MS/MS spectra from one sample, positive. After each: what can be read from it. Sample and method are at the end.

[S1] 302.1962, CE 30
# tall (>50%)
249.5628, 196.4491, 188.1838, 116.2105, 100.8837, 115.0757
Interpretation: Ion formula probably C15H28NO5+. This scan alone may not settle the call. Some main peaks are unassigned, so the spectrum may be mixed. Elutes at 9.8 min.

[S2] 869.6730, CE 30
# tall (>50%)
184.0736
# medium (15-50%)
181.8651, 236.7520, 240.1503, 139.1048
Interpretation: Ion formula probably C49H94N2O8P+. Elutes at 9.8 min.
Annotated peaks: 184.0736: C5H15NO4P+

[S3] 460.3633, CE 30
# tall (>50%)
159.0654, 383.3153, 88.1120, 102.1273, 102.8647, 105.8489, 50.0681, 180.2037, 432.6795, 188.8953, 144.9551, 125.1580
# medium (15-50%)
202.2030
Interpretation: Composition C25H50NO6+; not identified further. This scan alone may not settle the call. Some main peaks are unassigned, so the spectrum may be mixed. The spectrum may be mixed. Elutes at 9.8 min.

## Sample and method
Organism or sample type: Caenorhabditis elegans
Acquired on: Thermo Orbitrap ID-X Tribrid
Medium: NGM plates with OP50, 51 mM NaCl
Method: positive mode lipidomics, C18
Material: whole worms (day 1 adults)
Genotype: wild type
Time: day 1 adult
Run details: sample source: C.Elegans tissue
Project: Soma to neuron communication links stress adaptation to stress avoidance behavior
